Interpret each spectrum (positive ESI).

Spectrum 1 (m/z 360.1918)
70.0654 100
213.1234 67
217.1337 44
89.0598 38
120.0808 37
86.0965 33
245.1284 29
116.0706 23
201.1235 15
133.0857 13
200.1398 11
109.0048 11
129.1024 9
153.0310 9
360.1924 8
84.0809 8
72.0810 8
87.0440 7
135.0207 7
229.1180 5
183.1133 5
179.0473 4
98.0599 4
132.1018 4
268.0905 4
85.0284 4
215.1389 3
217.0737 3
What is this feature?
[M+H]+ of C19H25N3O4; probably Phe-Pro-Pro, NC(Cc1ccccc1)C(=O)N1CCCC1C(=O)N1CCCC1C(=O)O or a near isomer. Class: Polypeptides. Confidence 0.74. Observed at 164 s.
Peak assignments: 360.1924 C19H26N3O4+ (precursor); 245.1284 C14H17N2O2+; 229.1180 C10H17N2O4+; 217.1337 C13H17N2O+; 213.1234 C10H17N2O3+; 201.1235 C9H17N2O3+; 200.1398 C9H18N3O2+; 183.1133 C9H15N2O2+; 129.1024 C6H13N2O+; 120.0808 C8H10N+; 116.0706 C5H10NO2+; 98.0599 C5H8NO+; 87.0440 C4H7O2+; 86.0965 C5H12N+; 84.0809 C5H10N+; 72.0810 C4H10N+; 70.0654 C4H8N+
Candidates for C19H25N3O4 [M+H]+, with the chance of each: 74% Phe-Pro-Pro, NC(Cc1ccccc1)C(=O)N1CCCC1C(=O)N1CCCC1C(=O)O; 26% something else

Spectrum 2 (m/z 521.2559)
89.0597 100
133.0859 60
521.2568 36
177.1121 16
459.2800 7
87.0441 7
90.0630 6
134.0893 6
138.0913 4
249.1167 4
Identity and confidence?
C22H42NaO12+; most likely C22H42O12 as [M+Na]+. No structure assigned. This ion alone may not settle the call. Confidence 0.88. Observed at 164 s.
Peak assignments: 521.2568 C22H42NaO12+ (precursor); 177.1121 C8H17O4+; 89.0597 C4H9O2+; 87.0441 C4H7O2+

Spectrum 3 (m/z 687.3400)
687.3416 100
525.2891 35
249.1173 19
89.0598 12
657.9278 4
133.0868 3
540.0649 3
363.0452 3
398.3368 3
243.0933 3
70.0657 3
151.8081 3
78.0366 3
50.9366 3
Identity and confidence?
C28H56NaO17+; most likely C28H56O17 as [M+Na]+. No structure assigned. This scan alone may not settle the call. Confidence 0.73. Observed at 165 s.
Peak assignments: 687.3416 C28H56NaO17+ (precursor); 525.2891 C22H46NaO12+; 89.0598 C4H9O2+
Candidates for C28H56O17 [M+Na]+, with the chance of each: 13% OCCOCCOCCOCCOCCOCCOCCOCCOCCOCCOCCOC1OC(CO)C(O)C(O)C1O (in silico); 87% something else

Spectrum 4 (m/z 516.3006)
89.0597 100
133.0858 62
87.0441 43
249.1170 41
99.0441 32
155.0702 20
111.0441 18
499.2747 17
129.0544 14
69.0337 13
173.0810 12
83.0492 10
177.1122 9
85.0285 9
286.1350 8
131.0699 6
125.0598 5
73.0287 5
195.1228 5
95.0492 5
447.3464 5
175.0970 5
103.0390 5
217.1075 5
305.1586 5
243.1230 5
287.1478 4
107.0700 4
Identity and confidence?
Tentative composition C22H46NO12+. Confidence 0.69. Observed at 165 s.
Peak assignments: 499.2747 C22H43O12+ (loss of NH3); 243.1230 C12H19O5+; 217.1075 C10H17O5+; 195.1228 C8H19O5+; 177.1122 C8H17O4+; 175.0970 C8H15O4+; 173.0810 C8H13O4+; 155.0702 C8H11O3+; 131.0699 C6H11O3+; 129.0544 C6H9O3+; 125.0598 C7H9O2+; 111.0441 C6H7O2+; 107.0700 C4H11O3+; 103.0390 C4H7O3+; 99.0441 C5H7O2+; 95.0492 C6H7O+; 89.0597 C4H9O2+; 87.0441 C4H7O2+; 85.0285 C4H5O2+; 83.0492 C5H7O+; 73.0287 C3H5O2+; 69.0337 C4H5O+
Candidates for C22H42O12 [M+NH4]+, with the chance of each: 28% OCCOCCOCCOCCOC1COC2C(OCCOCCOCCOCCO)COC12; 6% O=C(CCCCC(=O)OCCOCCOCCOCCO)OCCOCCOCCOCCO; 3% OCCOCCOCCOCCOCCOC1COC2C(OCCOCCOCCO)COC12 (in silico); 63% something else

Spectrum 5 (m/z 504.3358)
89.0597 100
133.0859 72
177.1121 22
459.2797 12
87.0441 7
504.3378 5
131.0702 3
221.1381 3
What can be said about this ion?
Tentatively CCOCCOCCOCCOCCOCCOCCOCCOCCOCCOCCO (C22H46O11, [M+NH4]+). Class: Organooxygen compounds. Confidence 0.64. Observed at 165 s.
Peak assignments: 504.3378 C22H50NO11+ (precursor); 459.2797 C20H43O11+ (loss of C2H7N); 177.1121 C8H17O4+; 89.0597 C4H9O2+; 87.0441 C4H7O2+
Candidates for C22H46O11 [M+NH4]+, with the chance of each: 64% CCOCCOCCOCCOCCOCCOCCOCCOCCOCCOCCO; 3% OCCOCCOCCOCCOCCCCOCCOCCOCCOCCOCCO; 33% something else

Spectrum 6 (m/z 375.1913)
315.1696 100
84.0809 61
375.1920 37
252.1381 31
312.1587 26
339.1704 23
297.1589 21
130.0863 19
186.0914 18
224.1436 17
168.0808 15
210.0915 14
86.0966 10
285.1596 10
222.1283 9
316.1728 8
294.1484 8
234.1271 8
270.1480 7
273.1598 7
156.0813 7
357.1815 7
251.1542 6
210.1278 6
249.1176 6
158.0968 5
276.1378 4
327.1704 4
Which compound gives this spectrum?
C20H27N2O5+; most likely C20H26N2O5 as [M+H]+. No structure assigned. Confidence 0.89. Observed at 166 s.
Peak assignments: 375.1920 C20H27N2O5+ (precursor); 357.1815 C20H25N2O4+ (loss of H2O); 339.1704 C20H23N2O3+ (loss of 2 H2O); 315.1696 C18H23N2O3+ (loss of C2H4O2); 312.1587 C19H22NO3+ (loss of CH5NO2); 297.1589 C18H21N2O2+ (loss of C2H6O3); 294.1484 C19H20NO2+ (loss of CH7NO3); 285.1596 C17H21N2O2+ (loss of C3H6O3); 276.1378 C19H18NO+ (loss of CH9NO4); 273.1598 C16H21N2O2+; 270.1480 C17H20NO2+; 252.1381 C17H18NO+; 251.1542 C17H19N2+; 234.1271 C17H16N+; 224.1436 C16H18N+; 222.1283 C16H16N+; 210.1278 C15H16N+; 210.0915 C14H12NO+; 186.0914 C12H12NO+; 168.0808 C12H10N+; 158.0968 C11H12N+; 156.0813 C11H10N+; 130.0863 C6H12NO2+; 86.0966 C5H12N+; 84.0809 C5H10N+

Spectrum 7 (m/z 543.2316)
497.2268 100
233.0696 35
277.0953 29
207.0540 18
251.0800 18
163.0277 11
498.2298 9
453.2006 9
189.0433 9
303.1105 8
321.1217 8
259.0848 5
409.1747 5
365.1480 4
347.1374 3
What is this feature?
Tentative composition C26H36N2NaO9+. This ion alone may not settle the call. Confidence 0.63. Observed at 166 s.
Peak assignments: 497.2268 C25H34N2NaO7+ (loss of CH2O2); 321.1217 C17H18N2NaO3+; 303.1105 C17H16N2NaO2+; 277.0953 C15H14N2NaO2+; 259.0848 C15H12N2NaO+; 251.0800 C13H12N2NaO2+; 233.0696 C13H10N2NaO+; 189.0433 C11H6N2Na+

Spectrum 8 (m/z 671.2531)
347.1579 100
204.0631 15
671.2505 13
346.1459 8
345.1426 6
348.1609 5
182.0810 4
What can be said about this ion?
Tentative composition C27H44KN4O13+. This ion alone may not settle the call. Confidence 0.60. Observed at 169 s.
Peak assignments: 671.2505 C27H44KN4O13+ (precursor); 347.1579 C13H28KN2O6+; 346.1459 C10H24N3O10+; 345.1426 C13H26KN2O6+; 204.0631 C6H15KNO4+

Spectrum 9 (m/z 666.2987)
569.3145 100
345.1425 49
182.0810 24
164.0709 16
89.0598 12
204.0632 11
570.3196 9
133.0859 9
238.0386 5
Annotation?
Tentative composition C24H53NNaO16S+. This ion alone may not settle the call. Confidence 0.74. Observed at 169 s.
Peak assignments: 569.3145 C24H50NaO13+ (loss of H3NO3S); 345.1425 C15H23NO8+•; 238.0386 C7H12NO6S+; 182.0810 C9H12NO3+; 164.0709 C9H10NO2+; 89.0598 C4H9O2+

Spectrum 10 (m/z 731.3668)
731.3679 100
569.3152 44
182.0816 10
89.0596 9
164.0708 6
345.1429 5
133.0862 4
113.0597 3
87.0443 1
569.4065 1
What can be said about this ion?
C30H60NaO18+; most likely C30H60O18 as [M+Na]+. No structure assigned. Confidence 0.72. Observed at 170 s.
Peak assignments: 731.3679 C30H60NaO18+ (precursor); 569.3152 C24H50NaO13+; 113.0597 C6H9O2+; 89.0596 C4H9O2+
Candidates for C30H60O18 [M+Na]+, with the chance of each: 16% OCCOCCOCCOCCOCCOCCOCCOCCOCCOCCOCCOCCOC1OC(CO)C(O)C(O)C1O (in silico); 84% something else

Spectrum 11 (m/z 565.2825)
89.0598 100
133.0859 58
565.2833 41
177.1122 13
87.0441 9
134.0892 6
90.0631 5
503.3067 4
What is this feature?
C24H46NaO13+; most likely C24H46O13 as [M+Na]+. No structure assigned. This ion alone may not settle the call. Confidence 0.80. Observed at 171 s.
Peak assignments: 565.2833 C24H46NaO13+ (precursor); 177.1122 C8H17O4+; 89.0598 C4H9O2+; 87.0441 C4H7O2+

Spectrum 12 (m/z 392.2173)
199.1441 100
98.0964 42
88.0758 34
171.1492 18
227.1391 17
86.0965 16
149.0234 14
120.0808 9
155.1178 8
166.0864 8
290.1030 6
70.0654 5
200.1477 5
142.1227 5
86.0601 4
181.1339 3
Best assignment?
Tentative composition C20H30N3O5+. Confidence 0.62. Observed at 172 s.
Peak assignments: 290.1030 C15H16NO5+; 227.1391 C11H19N2O3+; 199.1441 C10H19N2O2+; 171.1492 C9H19N2O+; 166.0864 C9H12NO2+; 155.1178 C8H15N2O+; 149.0234 C8H5O3+; 142.1227 C8H16NO+; 120.0808 C8H10N+; 98.0964 C6H12N+; 88.0758 C4H10NO+; 86.0965 C5H12N+; 70.0654 C4H8N+

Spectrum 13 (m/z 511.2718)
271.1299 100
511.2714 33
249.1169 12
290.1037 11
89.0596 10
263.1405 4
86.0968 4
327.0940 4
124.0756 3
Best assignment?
C21H44NaO12+; most likely C21H44O12 as [M+Na]+. No structure assigned. This ion alone may not settle the call. Confidence 0.88. Observed at 172 s.
Peak assignments: 511.2714 C21H44NaO12+ (precursor); 89.0596 C4H9O2+

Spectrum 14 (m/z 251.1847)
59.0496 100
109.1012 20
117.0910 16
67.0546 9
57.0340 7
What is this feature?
Tentatively Tetrapropylene glycol, CC(O)COC(C)COC(C)COC(C)CO (C12H26O5, [M+H]+). Class: Organooxygen compounds. Confidence 0.51. Observed at 175 s.
Peak assignments: 117.0910 C6H13O2+; 109.1012 C8H13+; 67.0546 C5H7+; 59.0496 C3H7O+; 57.0340 C3H5O+
Candidates for C12H26O5 [M+H]+, with the chance of each: 51% Tetrapropylene glycol, CC(O)COC(C)COC(C)COC(C)CO; 7% CC(O)COCC(C)OC(C)COCC(C)O; 6% 1-[2-[2-(2-hydroxypropoxy)propoxy]propoxy]propan-2-ol, CC(O)COCC(C)OCC(C)OCC(C)O; 4% 3-[3-[3-(3-hydroxypropoxy)propoxy]propoxy]propan-1-ol, OCCCOCCCOCCCOCCCO; 32% something else

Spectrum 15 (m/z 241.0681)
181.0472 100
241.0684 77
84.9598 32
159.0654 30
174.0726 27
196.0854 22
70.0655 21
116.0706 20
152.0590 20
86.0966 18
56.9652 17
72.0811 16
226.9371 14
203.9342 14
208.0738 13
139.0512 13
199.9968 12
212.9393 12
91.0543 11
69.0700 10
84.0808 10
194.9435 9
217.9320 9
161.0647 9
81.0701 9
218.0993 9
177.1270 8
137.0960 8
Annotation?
Mass differences fit C2H4O2 to 181.0472. Fragments with one fitting formula: 159.0654 C7H11O4+, 91.0543 C7H7+, 81.0701 C6H9+, 70.0655 C4H8N+, 69.0700 C5H9+. Possible markers: 70.0655 (proline immonium). Formula: undetermined. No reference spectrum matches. Observed at 176 s.

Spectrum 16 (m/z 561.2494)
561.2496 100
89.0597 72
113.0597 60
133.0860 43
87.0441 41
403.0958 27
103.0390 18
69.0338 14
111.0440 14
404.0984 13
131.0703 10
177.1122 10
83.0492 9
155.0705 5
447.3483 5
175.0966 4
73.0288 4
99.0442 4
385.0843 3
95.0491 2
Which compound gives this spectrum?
Tentative formulas, best first: C21H41N2O15+ (90% of fragment height). Assuming C21H41N2O15+: assigned ions: 177.1122 C8H17O4+, 175.0966 C8H15O4+, 155.0705 C8H11O3+, 131.0703 C6H11O3+, 113.0597 C6H9O2+, 111.0440 C6H7O2+, 103.0390 C4H7O3+, 99.0442 C5H7O2+, 89.0597 C4H9O2+, 87.0441 C4H7O2+, 83.0492 C5H7O+, 73.0288 C3H5O2+, 69.0338 C4H5O+. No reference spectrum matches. Observed at 176 s.

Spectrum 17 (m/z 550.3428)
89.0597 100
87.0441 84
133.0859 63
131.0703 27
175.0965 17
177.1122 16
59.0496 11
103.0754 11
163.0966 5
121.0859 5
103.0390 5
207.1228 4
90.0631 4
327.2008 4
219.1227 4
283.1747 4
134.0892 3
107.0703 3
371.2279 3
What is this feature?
C23H52NO13+; most likely C23H48O13 as [M+NH4]+. No structure assigned. Confidence 0.88. Observed at 176 s.
Peak assignments: 327.2008 C14H31O8+; 219.1227 C10H19O5+; 207.1228 C9H19O5+; 177.1122 C8H17O4+; 175.0965 C8H15O4+; 163.0966 C7H15O4+; 131.0703 C6H11O3+; 121.0859 C5H13O3+; 103.0754 C5H11O2+; 103.0390 C4H7O3+; 89.0597 C4H9O2+; 87.0441 C4H7O2+; 59.0496 C3H7O+

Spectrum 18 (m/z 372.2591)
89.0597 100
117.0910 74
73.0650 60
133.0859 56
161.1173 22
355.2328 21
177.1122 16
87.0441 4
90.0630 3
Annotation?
Likely CCOCCOCCOCCOCCOCCOCCOCCO (C16H34O8, [M+NH4]+). Class: Organooxygen compounds. Confidence 0.73. Observed at 176 s.
Peak assignments: 355.2328 C16H35O8+ (loss of NH3); 177.1122 C8H17O4+; 161.1173 C8H17O3+; 117.0910 C6H13O2+; 89.0597 C4H9O2+; 73.0650 C4H9O+
Candidates for C16H34O8 [M+NH4]+, with the chance of each: 73% CCOCCOCCOCCOCCOCCOCCOCCO; 27% something else

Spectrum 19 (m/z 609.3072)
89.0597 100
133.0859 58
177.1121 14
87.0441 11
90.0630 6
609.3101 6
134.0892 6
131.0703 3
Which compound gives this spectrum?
Tentative composition C26H50NaO14+. This ion alone may not settle the call. Confidence 0.70. Observed at 177 s.
Peak assignments: 609.3101 C26H50NaO14+ (precursor); 177.1121 C8H17O4+; 89.0597 C4H9O2+; 87.0441 C4H7O2+

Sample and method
Organism: Homo sapiens
Instrument: Q Exactive
Study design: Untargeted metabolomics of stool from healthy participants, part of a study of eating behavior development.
Clinical group: healthy
Material: stool
Extract: ethanol-water (9:1)
Method: C18 RP-UHPLC, Q Exactive, positive mode
Data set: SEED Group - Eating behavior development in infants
